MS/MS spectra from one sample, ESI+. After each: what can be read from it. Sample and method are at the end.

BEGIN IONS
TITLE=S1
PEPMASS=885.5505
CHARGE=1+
547.2326 100 C33H31N4O4+
579.2558 14
606.2462 33 C35H34N4O6+•
607.2538 96 C35H35N4O6+
857.5593 5
885.5471 10 precursor
END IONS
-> [M+H]+ of C55H72N4O6; a weak lead is Pheophytin-b, C=Cc1c(C)c2cc3nc(c4c5[nH]c(cc6nc(cc1[nH]2)C(C=O)=C6CC)c(C)c5C(=O)C4C(=O)OC)C(CCC(=O)OCC=C(C)CCCC(C)CCCC(C)CCCC(C)C)C3C or something close to it. Class: Tetrapyrroles and derivatives. RT 442 s.
Chance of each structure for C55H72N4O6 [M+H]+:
Pheophytin-b, C=Cc1c(C)c2cc3nc(c4c5[nH]c(cc6nc(cc1[nH]2)C(C=O)=C6CC)c(C)c5C(=O)C4C(=O)OC)C(CCC(=O)OCC=C(C)CCCC(C)CCCC(C)CCCC(C)C)C3C (0.67)
none of these (0.33)

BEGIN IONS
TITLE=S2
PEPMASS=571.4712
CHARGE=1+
55.0550 17 C4H7+
57.0705 16 C4H9+
67.0548 20 C5H7+
69.0704 37 C5H9+
71.0862 13 C5H11+
79.0547 16 C6H7+
81.0703 25 C6H9+
83.0860 46 C6H11+
85.1018 8 C6H13+
91.0546 8 C7H7+
93.0702 28 C7H9+
95.0859 23 C7H11+
97.1014 42 C7H13+
105.0702 9 C8H9+
107.0857 17 C8H11+
109.1013 14 C8H13+
111.1170 16 C8H15+
119.0856 9 C9H11+
121.1012 26 C9H13+
135.1167 15 C10H15+
149.1321 8 C11H17+
571.4709 100 precursor
END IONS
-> Tentative composition C37H63O4+. RT 443 s.

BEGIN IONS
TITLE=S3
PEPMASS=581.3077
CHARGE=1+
67.0547 7 C5H7+
69.0704 8 C5H9+
81.0706 12 C6H9+
85.0593 4
93.0704 5 C7H9+
95.0858 8 C7H11+
97.1014 7 C7H13+
98.9842 9 H4O4P+
109.1010 6 C8H13+
118.1518 5
121.1010 9 C9H13+
135.1168 8 C10H15+
155.0102 100 C3H8O5P+
163.0599 5 C6H11O5+
247.2419 17 C18H31+
265.2522 19 C18H33O+
317.0605 6
339.2502 6
339.2892 83 C21H39O3+
460.5315 6
482.9948 6
END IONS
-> Tentatively the lipid LPI 18:1 (C27H51O12P, [M+H-H2O]+). RT 442 s.

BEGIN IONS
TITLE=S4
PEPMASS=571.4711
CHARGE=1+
55.0550 17 C4H7+
57.0706 18 C4H9+
67.0548 19 C5H7+
69.0704 35 C5H9+
71.0861 12 C5H11+
79.0546 15 C6H7+
81.0703 25 C6H9+
83.0859 42 C6H11+
85.1015 7 C6H13+
93.0702 23 C7H9+
95.0858 20 C7H11+
97.1014 40 C7H13+
107.0855 15 C8H11+
109.1012 10 C8H13+
111.1170 15 C8H15+
119.0854 8 C9H11+
121.1011 26 C9H13+
133.1010 8 C10H13+
135.1166 18 C10H15+
149.1325 7 C11H17+
261.2210 9 C18H29O+
571.4710 100 precursor
END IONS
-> Tentative composition C37H63O4+. RT 451 s.

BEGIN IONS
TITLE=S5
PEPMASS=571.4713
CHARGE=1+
55.0549 17 C4H7+
57.0706 16 C4H9+
67.0549 17 C5H7+
69.0705 33 C5H9+
71.0861 14 C5H11+
79.0547 13 C6H7+
81.0703 25 C6H9+
83.0860 40 C6H11+
91.0546 7 C7H7+
93.0702 25 C7H9+
95.0859 23 C7H11+
97.1014 39 C7H13+
107.0857 15 C8H11+
109.1013 13 C8H13+
111.1170 17 C8H15+
119.0853 7 C9H11+
121.1012 23 C9H13+
133.1007 8 C10H13+
135.1167 16 C10H15+
149.1320 7 C11H17+
261.2205 8 C18H29O+
571.4713 100 precursor
END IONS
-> Tentative composition C37H63O4+. RT 452 s.

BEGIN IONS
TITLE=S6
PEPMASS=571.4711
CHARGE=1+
55.0550 15 C4H7+
57.0706 16 C4H9+
67.0548 17 C5H7+
69.0704 34 C5H9+
71.0861 13 C5H11+
79.0547 11 C6H7+
81.0703 22 C6H9+
83.0859 39 C6H11+
93.0703 21 C7H9+
95.0859 24 C7H11+
97.1014 39 C7H13+
105.0700 6 C8H9+
107.0856 15 C8H11+
109.1012 12 C8H13+
111.1171 15 C8H15+
119.0854 9 C9H11+
121.1012 22 C9H13+
133.1008 7 C10H13+
135.1164 16 C10H15+
149.1321 7 C11H17+
261.2206 8 C18H29O+
571.4710 100 precursor
END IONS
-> Tentative composition C37H63O4+. RT 441 s.

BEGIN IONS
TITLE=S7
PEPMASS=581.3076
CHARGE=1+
69.0704 4 C5H9+
81.0704 8 C6H9+
83.0859 7 C6H11+
95.0858 7 C7H11+
97.1015 6 C7H13+
98.9845 11 H4O4P+
109.1012 7 C8H13+
121.1013 7 C9H13+
135.1167 5 C10H15+
149.1321 4 C11H17+
155.0101 100 C3H8O5P+
247.2411 6 C18H31+
265.2521 13 C18H33O+
317.0632 11 C9H18O10P+
339.2889 63 C21H39O3+
END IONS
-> Tentatively the lipid LPI 18:1 (C27H51O12P, [M+H-H2O]+). RT 440 s.

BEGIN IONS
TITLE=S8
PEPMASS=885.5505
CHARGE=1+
547.2332 100 C33H31N4O4+
579.2581 10 C34H35N4O5+
606.2466 26 C35H34N4O6+•
607.2538 95 C35H35N4O6+
857.5502 7
885.5536 15 precursor
END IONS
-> [M+H]+ of C55H72N4O6; a weak lead is Pheophytin-b, C=Cc1c(C)c2cc3nc(c4c5[nH]c(cc6nc(cc1[nH]2)C(C=O)=C6CC)c(C)c5C(=O)C4C(=O)OC)C(CCC(=O)OCC=C(C)CCCC(C)CCCC(C)CCCC(C)C)C3C or something close to it. Class: Tetrapyrroles and derivatives. RT 444 s.
Chance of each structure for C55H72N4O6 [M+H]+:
Pheophytin-b, C=Cc1c(C)c2cc3nc(c4c5[nH]c(cc6nc(cc1[nH]2)C(C=O)=C6CC)c(C)c5C(=O)C4C(=O)OC)C(CCC(=O)OCC=C(C)CCCC(C)CCCC(C)CCCC(C)C)C3C (0.67)
none of these (0.33)

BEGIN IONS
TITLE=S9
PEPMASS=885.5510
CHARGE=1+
547.2332 98 C33H31N4O4+
579.2589 13 C34H35N4O5+
606.2457 26 C35H34N4O6+•
607.2540 100 C35H35N4O6+
857.5541 8 C54H73N4O5+ loss of CO
885.5513 12 precursor
END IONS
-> [M+H]+ of C55H72N4O6; a weak lead is Pheophytin-b, C=Cc1c(C)c2cc3nc(c4c5[nH]c(cc6nc(cc1[nH]2)C(C=O)=C6CC)c(C)c5C(=O)C4C(=O)OC)C(CCC(=O)OCC=C(C)CCCC(C)CCCC(C)CCCC(C)C)C3C or something close to it. Class: Tetrapyrroles and derivatives. RT 445 s.
Chance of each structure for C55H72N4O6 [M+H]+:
Pheophytin-b, C=Cc1c(C)c2cc3nc(c4c5[nH]c(cc6nc(cc1[nH]2)C(C=O)=C6CC)c(C)c5C(=O)C4C(=O)OC)C(CCC(=O)OCC=C(C)CCCC(C)CCCC(C)CCCC(C)C)C3C (0.67)
none of these (0.33)

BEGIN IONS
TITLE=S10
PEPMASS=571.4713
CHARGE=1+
55.0550 16 C4H7+
57.0706 18 C4H9+
67.0548 17 C5H7+
69.0705 32 C5H9+
71.0861 12 C5H11+
79.0547 18 C6H7+
81.0703 24 C6H9+
83.0859 40 C6H11+
85.1015 7 C6H13+
91.0546 7 C7H7+
93.0702 21 C7H9+
95.0858 25 C7H11+
97.1015 42 C7H13+
107.0857 16 C8H11+
109.1013 14 C8H13+
111.1168 15 C8H15+
121.1012 26 C9H13+
133.1008 8 C10H13+
135.1167 16 C10H15+
149.1325 7 C11H17+
261.2214 8 C18H29O+
571.4712 100 precursor
END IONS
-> Tentative composition C37H63O4+. RT 447 s.

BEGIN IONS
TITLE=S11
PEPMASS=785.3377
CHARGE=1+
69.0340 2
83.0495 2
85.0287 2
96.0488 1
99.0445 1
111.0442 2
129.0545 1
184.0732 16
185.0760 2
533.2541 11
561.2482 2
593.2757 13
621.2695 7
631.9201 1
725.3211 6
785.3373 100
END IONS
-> By mass alone: 129.0545 C6H9O3+, 111.0442 C6H7O2+, 85.0287 C4H5O2+. RT 453 s.

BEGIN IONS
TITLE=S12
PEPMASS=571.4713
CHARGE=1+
55.0550 16 C4H7+
57.0706 19 C4H9+
67.0548 17 C5H7+
69.0704 33 C5H9+
71.0861 10 C5H11+
79.0547 15 C6H7+
81.0703 22 C6H9+
83.0860 39 C6H11+
91.0545 8 C7H7+
93.0702 25 C7H9+
95.0858 24 C7H11+
97.1015 38 C7H13+
107.0857 15 C8H11+
109.1013 15 C8H13+
111.1171 17 C8H15+
119.0854 9 C9H11+
121.1013 24 C9H13+
133.1010 9 C10H13+
135.1167 13 C10H15+
147.1169 7 C11H15+
261.2198 8
571.4713 100 precursor
END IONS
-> Tentative composition C37H63O4+. RT 444 s.

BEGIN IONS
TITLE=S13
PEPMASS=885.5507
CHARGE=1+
547.2330 95 C33H31N4O4+
579.2584 13 C34H35N4O5+
606.2461 27 C35H34N4O6+•
607.2538 100 C35H35N4O6+
857.5516 5
885.5516 12 precursor
END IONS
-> [M+H]+ of C55H72N4O6; a weak lead is Pheophytin-b, C=Cc1c(C)c2cc3nc(c4c5[nH]c(cc6nc(cc1[nH]2)C(C=O)=C6CC)c(C)c5C(=O)C4C(=O)OC)C(CCC(=O)OCC=C(C)CCCC(C)CCCC(C)CCCC(C)C)C3C or something close to it. Class: Tetrapyrroles and derivatives. RT 447 s.
Chance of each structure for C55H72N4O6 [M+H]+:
Pheophytin-b, C=Cc1c(C)c2cc3nc(c4c5[nH]c(cc6nc(cc1[nH]2)C(C=O)=C6CC)c(C)c5C(=O)C4C(=O)OC)C(CCC(=O)OCC=C(C)CCCC(C)CCCC(C)CCCC(C)C)C3C (0.67)
none of these (0.33)

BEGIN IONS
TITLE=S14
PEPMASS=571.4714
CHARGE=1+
55.0549 18 C4H7+
57.0706 14 C4H9+
67.0548 15 C5H7+
69.0705 33 C5H9+
71.0860 11 C5H11+
79.0547 16 C6H7+
81.0703 23 C6H9+
83.0859 39 C6H11+
93.0701 24 C7H9+
95.0859 22 C7H11+
97.1014 38 C7H13+
107.0858 16 C8H11+
109.1013 12 C8H13+
111.1170 18 C8H15+
119.0854 11 C9H11+
121.1012 25 C9H13+
133.1012 8 C10H13+
135.1166 13 C10H15+
147.1167 7 C11H15+
149.1325 7 C11H17+
261.2206 9 C18H29O+
571.4713 100 precursor
END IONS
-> Tentative composition C37H63O4+. RT 445 s.

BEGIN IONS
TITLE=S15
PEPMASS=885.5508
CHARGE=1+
547.2328 100 C33H31N4O4+
579.2604 11 C34H35N4O5+
606.2456 26 C35H34N4O6+•
607.2538 97 C35H35N4O6+
857.5537 6
885.5494 12 precursor
END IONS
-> [M+H]+ of C55H72N4O6; a weak lead is Pheophytin-b, C=Cc1c(C)c2cc3nc(c4c5[nH]c(cc6nc(cc1[nH]2)C(C=O)=C6CC)c(C)c5C(=O)C4C(=O)OC)C(CCC(=O)OCC=C(C)CCCC(C)CCCC(C)CCCC(C)C)C3C or something close to it. Class: Tetrapyrroles and derivatives. RT 449 s.
Chance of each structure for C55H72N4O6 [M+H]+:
Pheophytin-b, C=Cc1c(C)c2cc3nc(c4c5[nH]c(cc6nc(cc1[nH]2)C(C=O)=C6CC)c(C)c5C(=O)C4C(=O)OC)C(CCC(=O)OCC=C(C)CCCC(C)CCCC(C)CCCC(C)C)C3C (0.67)
none of these (0.33)

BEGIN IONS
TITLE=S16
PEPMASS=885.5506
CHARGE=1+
547.2330 92 C33H31N4O4+
579.2590 12 C34H35N4O5+
606.2455 27 C35H34N4O6+•
607.2540 100 C35H35N4O6+
857.5540 6 C54H73N4O5+ loss of CO
885.5488 15 precursor
END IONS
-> [M+H]+ of C55H72N4O6; a weak lead is Pheophytin-b, C=Cc1c(C)c2cc3nc(c4c5[nH]c(cc6nc(cc1[nH]2)C(C=O)=C6CC)c(C)c5C(=O)C4C(=O)OC)C(CCC(=O)OCC=C(C)CCCC(C)CCCC(C)CCCC(C)C)C3C or something close to it. Class: Tetrapyrroles and derivatives. RT 452 s.
Chance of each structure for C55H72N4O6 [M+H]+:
Pheophytin-b, C=Cc1c(C)c2cc3nc(c4c5[nH]c(cc6nc(cc1[nH]2)C(C=O)=C6CC)c(C)c5C(=O)C4C(=O)OC)C(CCC(=O)OCC=C(C)CCCC(C)CCCC(C)CCCC(C)C)C3C (0.67)
none of these (0.33)

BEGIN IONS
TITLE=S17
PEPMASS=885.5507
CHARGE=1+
547.2330 90 C33H31N4O4+
579.2576 12
606.2463 21 C35H34N4O6+•
607.2538 100 C35H35N4O6+
857.5543 5 C54H73N4O5+ loss of CO
885.5458 12 precursor
END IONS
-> [M+H]+ of C55H72N4O6; a weak lead is Pheophytin-b, C=Cc1c(C)c2cc3nc(c4c5[nH]c(cc6nc(cc1[nH]2)C(C=O)=C6CC)c(C)c5C(=O)C4C(=O)OC)C(CCC(=O)OCC=C(C)CCCC(C)CCCC(C)CCCC(C)C)C3C or something close to it. Class: Tetrapyrroles and derivatives. RT 448 s.
Chance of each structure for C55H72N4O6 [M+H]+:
Pheophytin-b, C=Cc1c(C)c2cc3nc(c4c5[nH]c(cc6nc(cc1[nH]2)C(C=O)=C6CC)c(C)c5C(=O)C4C(=O)OC)C(CCC(=O)OCC=C(C)CCCC(C)CCCC(C)CCCC(C)C)C3C (0.67)
none of these (0.33)

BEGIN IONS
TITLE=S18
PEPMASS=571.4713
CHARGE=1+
55.0549 16 C4H7+
57.0706 14 C4H9+
67.0548 17 C5H7+
69.0705 31 C5H9+
71.0860 12 C5H11+
79.0547 16 C6H7+
81.0703 24 C6H9+
83.0860 36 C6H11+
91.0544 7 C7H7+
93.0702 24 C7H9+
95.0858 22 C7H11+
97.1014 35 C7H13+
105.0700 8 C8H9+
107.0857 14 C8H11+
109.1013 10 C8H13+
111.1168 15 C8H15+
119.0857 8 C9H11+
121.1012 21 C9H13+
135.1167 15 C10H15+
149.1323 8 C11H17+
261.2206 8 C18H29O+
571.4713 100 precursor
END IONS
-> Tentative composition C37H63O4+. RT 449 s.

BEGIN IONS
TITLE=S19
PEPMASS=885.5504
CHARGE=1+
547.2329 95 C33H31N4O4+
579.2593 13 C34H35N4O5+
606.2460 26 C35H34N4O6+•
607.2537 100 C35H35N4O6+
857.5526 6
885.5495 14 precursor
END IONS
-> [M+H]+ of C55H72N4O6; a weak lead is Pheophytin-b, C=Cc1c(C)c2cc3nc(c4c5[nH]c(cc6nc(cc1[nH]2)C(C=O)=C6CC)c(C)c5C(=O)C4C(=O)OC)C(CCC(=O)OCC=C(C)CCCC(C)CCCC(C)CCCC(C)C)C3C or something close to it. RT 450 s.
Chance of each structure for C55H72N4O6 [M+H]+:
Pheophytin-b, C=Cc1c(C)c2cc3nc(c4c5[nH]c(cc6nc(cc1[nH]2)C(C=O)=C6CC)c(C)c5C(=O)C4C(=O)OC)C(CCC(=O)OCC=C(C)CCCC(C)CCCC(C)CCCC(C)C)C3C (0.67)
none of these (0.33)

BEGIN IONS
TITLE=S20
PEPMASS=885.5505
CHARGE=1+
547.2330 99 C33H31N4O4+
579.2589 11 C34H35N4O5+
606.2454 33 C35H34N4O6+•
607.2534 100 C35H35N4O6+
857.5582 5 C54H73N4O5+ loss of CO
885.5456 15 precursor
END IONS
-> [M+H]+ of C55H72N4O6; a weak lead is Pheophytin-b, C=Cc1c(C)c2cc3nc(c4c5[nH]c(cc6nc(cc1[nH]2)C(C=O)=C6CC)c(C)c5C(=O)C4C(=O)OC)C(CCC(=O)OCC=C(C)CCCC(C)CCCC(C)CCCC(C)C)C3C or something close to it. Class: Tetrapyrroles and derivatives. RT 443 s.
Chance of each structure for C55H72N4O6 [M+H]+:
Pheophytin-b, C=Cc1c(C)c2cc3nc(c4c5[nH]c(cc6nc(cc1[nH]2)C(C=O)=C6CC)c(C)c5C(=O)C4C(=O)OC)C(CCC(=O)OCC=C(C)CCCC(C)CCCC(C)CCCC(C)C)C3C (0.67)
none of these (0.33)

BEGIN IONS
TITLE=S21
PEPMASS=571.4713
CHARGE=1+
55.0550 18 C4H7+
57.0706 13 C4H9+
67.0548 16 C5H7+
69.0705 31 C5H9+
71.0861 11 C5H11+
79.0547 15 C6H7+
81.0703 25 C6H9+
83.0860 43 C6H11+
85.1015 6 C6H13+
93.0703 25 C7H9+
95.0858 26 C7H11+
97.1015 39 C7H13+
107.0858 17 C8H11+
109.1013 12 C8H13+
111.1170 18 C8H15+
119.0855 8 C9H11+
121.1012 25 C9H13+
133.1008 7 C10H13+
135.1166 14 C10H15+
149.1322 7 C11H17+
261.2209 6 C18H29O+
571.4713 100 precursor
END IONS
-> Tentative composition C37H63O4+. RT 448 s.

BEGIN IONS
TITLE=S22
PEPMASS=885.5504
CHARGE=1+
547.2327 94 C33H31N4O4+
579.2601 8 C34H35N4O5+
606.2462 20 C35H34N4O6+•
607.2540 100 C35H35N4O6+
607.3522 5 C39H47N2O4+
857.5623 4
885.5435 10 precursor
END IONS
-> [M+H]+ of C55H72N4O6; a weak lead is Pheophytin-b, C=Cc1c(C)c2cc3nc(c4c5[nH]c(cc6nc(cc1[nH]2)C(C=O)=C6CC)c(C)c5C(=O)C4C(=O)OC)C(CCC(=O)OCC=C(C)CCCC(C)CCCC(C)CCCC(C)C)C3C or something close to it. RT 440 s.
Chance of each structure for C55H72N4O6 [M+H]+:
Pheophytin-b, C=Cc1c(C)c2cc3nc(c4c5[nH]c(cc6nc(cc1[nH]2)C(C=O)=C6CC)c(C)c5C(=O)C4C(=O)OC)C(CCC(=O)OCC=C(C)CCCC(C)CCCC(C)CCCC(C)C)C3C (0.66)
none of these (0.34)

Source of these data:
Organism: Rhaphiolepis umbellata
MS platform: Orbitrap Fusion
Run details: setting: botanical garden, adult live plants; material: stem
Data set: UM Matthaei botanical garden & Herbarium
Keywords: Plant peptides
MassIVE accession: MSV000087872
